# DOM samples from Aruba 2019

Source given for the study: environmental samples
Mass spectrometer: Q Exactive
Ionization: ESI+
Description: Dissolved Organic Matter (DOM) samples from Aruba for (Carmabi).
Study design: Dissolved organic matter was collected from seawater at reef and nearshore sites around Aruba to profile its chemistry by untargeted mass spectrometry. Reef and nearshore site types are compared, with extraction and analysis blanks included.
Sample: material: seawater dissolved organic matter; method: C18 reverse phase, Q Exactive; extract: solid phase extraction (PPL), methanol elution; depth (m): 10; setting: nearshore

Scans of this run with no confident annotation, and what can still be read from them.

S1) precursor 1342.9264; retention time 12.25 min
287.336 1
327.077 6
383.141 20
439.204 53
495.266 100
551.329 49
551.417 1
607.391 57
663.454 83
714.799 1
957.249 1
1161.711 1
Tentative composition C84H130NO8P2+. This ion alone may not settle the call. Some main peaks are unassigned, so the spectrum may be mixed.

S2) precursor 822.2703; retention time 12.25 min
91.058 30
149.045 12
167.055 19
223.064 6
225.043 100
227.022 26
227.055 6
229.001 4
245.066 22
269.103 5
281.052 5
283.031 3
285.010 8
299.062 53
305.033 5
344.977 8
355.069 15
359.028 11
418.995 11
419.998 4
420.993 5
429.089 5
Reads as siloxane background ion.

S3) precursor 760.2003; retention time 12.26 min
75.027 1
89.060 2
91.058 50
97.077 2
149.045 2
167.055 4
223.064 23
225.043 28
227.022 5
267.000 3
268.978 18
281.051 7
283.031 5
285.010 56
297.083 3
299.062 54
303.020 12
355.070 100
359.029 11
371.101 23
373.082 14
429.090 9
Reads as siloxane background ion.

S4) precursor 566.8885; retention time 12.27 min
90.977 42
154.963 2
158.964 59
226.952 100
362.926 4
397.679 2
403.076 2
Reads as inorganic or metal-containing ion.

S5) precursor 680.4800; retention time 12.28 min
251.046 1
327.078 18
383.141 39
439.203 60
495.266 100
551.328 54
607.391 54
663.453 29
Likely Tris(2,4-di-tert-butylphenyl)phosphate, CC(C)(C)c1ccc(OP(=O)(Oc2ccc(C(C)(C)C)cc2C(C)(C)C)Oc2ccc(C(C)(C)C)cc2C(C)(C)C)c(C(C)(C)C)c1 (C42H63O4P, [M+NH4]+). Likely class: Organic phosphoric acids and derivatives.
Peak formulas, by exact mass: 663.453: C42H64O4P+ (loss of NH3) | 607.391: C38H56O4P+ (loss of C4H11N) | 551.328: C34H48O4P+ | 495.266: C30H40O4P+ | 439.203: C26H32O4P+ | 383.141: C22H24O4P+ | 327.078: C18H16O4P+
Ranked candidates for C42H63O4P [M+NH4]+: Tris(2,4-di-tert-butylphenyl)phosphate, CC(C)(C)c1ccc(OP(=O)(Oc2ccc(C(C)(C)C)cc2C(C)(C)C)Oc2ccc(C(C)(C)C)cc2C(C)(C)C)c(C(C)(C)C)c1 (0.84) | not listed (0.16)

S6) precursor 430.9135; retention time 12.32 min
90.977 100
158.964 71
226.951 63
Probably not a sample metabolite as such: salt cluster ion, C6H6O12Na7+.

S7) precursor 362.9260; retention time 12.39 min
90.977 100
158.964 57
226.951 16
Probably not a sample metabolite as such: salt cluster ion, C5H5O10Na6+.

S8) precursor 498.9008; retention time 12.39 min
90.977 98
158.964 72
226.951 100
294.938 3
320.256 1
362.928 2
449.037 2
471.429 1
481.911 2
Probably not a sample metabolite as such: salt cluster ion, C7H3O10F6Na6+.
